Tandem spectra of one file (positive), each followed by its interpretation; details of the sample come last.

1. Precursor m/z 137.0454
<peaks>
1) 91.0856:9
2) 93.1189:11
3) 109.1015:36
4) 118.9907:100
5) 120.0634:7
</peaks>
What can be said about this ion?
Best ion formula, uncertain: C5H5N4O+. This scan alone may not settle the call. Much of the strong signal is not assigned to this ion. Elutes at 3.5 min.

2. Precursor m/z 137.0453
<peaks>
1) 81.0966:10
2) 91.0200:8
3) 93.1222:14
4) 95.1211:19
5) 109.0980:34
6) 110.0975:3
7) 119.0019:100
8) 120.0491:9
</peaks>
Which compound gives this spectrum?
Best ion formula, uncertain: C5H5N4O+. This scan alone may not settle the call. Much of the strong signal is not assigned to this ion. Elutes at 3.6 min.

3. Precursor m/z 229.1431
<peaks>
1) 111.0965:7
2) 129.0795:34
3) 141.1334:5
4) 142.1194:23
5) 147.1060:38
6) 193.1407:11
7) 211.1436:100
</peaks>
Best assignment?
Best ion formula, uncertain: C12H21O4+. This scan alone may not settle the call. Much of the strong signal is not assigned to this ion. Elutes at 3.4 min.

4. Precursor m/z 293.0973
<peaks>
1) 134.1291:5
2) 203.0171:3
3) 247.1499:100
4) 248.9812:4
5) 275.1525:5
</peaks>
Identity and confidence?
Best ion formula, uncertain: C10H17N2O8+. Another ion of the same compound would help confirm this. Much of the strong signal is not assigned to this ion. Elutes at 3.5 min.

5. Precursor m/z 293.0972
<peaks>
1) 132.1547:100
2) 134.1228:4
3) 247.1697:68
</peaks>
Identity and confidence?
Best ion formula, uncertain: C10H17N2O8+. Another ion of the same compound would help confirm this. Much of the strong signal is not assigned to this ion. Elutes at 3.5 min.

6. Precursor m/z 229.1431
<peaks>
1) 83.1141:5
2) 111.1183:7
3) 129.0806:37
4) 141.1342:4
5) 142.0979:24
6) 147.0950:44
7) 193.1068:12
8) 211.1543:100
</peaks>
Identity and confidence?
Composition C12H21O4+; not identified further. This scan alone may not settle the call. Much of the strong signal is not assigned to this ion. Elutes at 3.4 min.

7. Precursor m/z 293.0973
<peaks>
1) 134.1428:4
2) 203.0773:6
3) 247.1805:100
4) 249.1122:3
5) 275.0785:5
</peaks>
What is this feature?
Best ion formula, uncertain: C10H17N2O8+. Another ion of the same compound would help confirm this. Much of the strong signal is not assigned to this ion. Elutes at 3.7 min.

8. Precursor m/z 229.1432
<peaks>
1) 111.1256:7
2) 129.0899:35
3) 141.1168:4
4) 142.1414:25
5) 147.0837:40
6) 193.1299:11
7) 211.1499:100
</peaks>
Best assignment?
Best ion formula, uncertain: C12H21O4+. This scan alone may not settle the call. Much of the strong signal is not assigned to this ion. Elutes at 3.4 min.

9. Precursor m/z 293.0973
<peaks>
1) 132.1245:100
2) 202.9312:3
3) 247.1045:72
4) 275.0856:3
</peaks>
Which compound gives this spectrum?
Likely metal adduct ion. This scan alone may not settle the call. Estimated probability 0.81. Elutes at 3.6 min.

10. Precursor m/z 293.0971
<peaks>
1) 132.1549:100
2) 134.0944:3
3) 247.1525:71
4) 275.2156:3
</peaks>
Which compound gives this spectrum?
Best ion formula, uncertain: C10H17N2O8+. Another ion of the same compound would help confirm this. Much of the strong signal is not assigned to this ion. Elutes at 3.6 min.

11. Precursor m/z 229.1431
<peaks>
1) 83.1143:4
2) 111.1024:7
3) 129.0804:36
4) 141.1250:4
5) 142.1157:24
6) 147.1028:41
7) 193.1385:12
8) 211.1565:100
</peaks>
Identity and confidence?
Composition C12H21O4+; not identified further. This scan alone may not settle the call. Much of the strong signal is not assigned to this ion. Elutes at 3.4 min.

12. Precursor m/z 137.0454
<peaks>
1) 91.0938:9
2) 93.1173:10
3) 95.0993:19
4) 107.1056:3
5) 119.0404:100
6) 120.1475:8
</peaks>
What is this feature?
Best ion formula, uncertain: C5H5N4O+. This scan alone may not settle the call. Much of the strong signal is not assigned to this ion. Elutes at 3.4 min.

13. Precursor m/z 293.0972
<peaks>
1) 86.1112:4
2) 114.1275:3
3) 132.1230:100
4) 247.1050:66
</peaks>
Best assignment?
Likely metal adduct ion. This scan alone may not settle the call. Estimated probability 0.80. Elutes at 3.4 min.

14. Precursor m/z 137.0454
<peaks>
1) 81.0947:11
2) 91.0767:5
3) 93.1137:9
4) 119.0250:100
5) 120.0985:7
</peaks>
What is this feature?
Best ion formula, uncertain: C4H9O5+. This scan alone may not settle the call. Much of the strong signal is not assigned to this ion. Elutes at 3.6 min.

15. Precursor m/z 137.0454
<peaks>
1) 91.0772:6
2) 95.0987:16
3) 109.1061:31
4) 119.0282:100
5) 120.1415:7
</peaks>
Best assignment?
Best ion formula, uncertain: C5H5N4O+. This scan alone may not settle the call. Much of the strong signal is not assigned to this ion. Elutes at 3.6 min.

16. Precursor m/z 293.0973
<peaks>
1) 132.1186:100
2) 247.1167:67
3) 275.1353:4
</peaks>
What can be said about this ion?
Best ion formula, uncertain: C10H17N2O8+. Another ion of the same compound would help confirm this. Much of the strong signal is not assigned to this ion. Elutes at 3.6 min.

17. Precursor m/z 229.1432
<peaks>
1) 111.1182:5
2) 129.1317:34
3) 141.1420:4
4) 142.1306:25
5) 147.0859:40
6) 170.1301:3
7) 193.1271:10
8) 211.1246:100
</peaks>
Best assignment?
Best ion formula, uncertain: C12H21O4+. This scan alone may not settle the call. Much of the strong signal is not assigned to this ion. Elutes at 3.4 min.

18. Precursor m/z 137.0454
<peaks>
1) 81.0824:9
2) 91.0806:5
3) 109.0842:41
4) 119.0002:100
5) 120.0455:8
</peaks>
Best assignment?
Best ion formula, uncertain: C5H5N4O+. This scan alone may not settle the call. Much of the strong signal is not assigned to this ion. Elutes at 3.6 min.

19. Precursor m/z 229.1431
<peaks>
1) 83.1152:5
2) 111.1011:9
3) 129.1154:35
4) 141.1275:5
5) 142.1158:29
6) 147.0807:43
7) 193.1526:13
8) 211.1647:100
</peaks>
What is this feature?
Best ion formula, uncertain: C12H21O4+. This scan alone may not settle the call. Much of the strong signal is not assigned to this ion. Elutes at 3.4 min.

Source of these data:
Instrument: LTQ Orbitrap Velos (Thermo Scientific)
Run type: pooled QC
Data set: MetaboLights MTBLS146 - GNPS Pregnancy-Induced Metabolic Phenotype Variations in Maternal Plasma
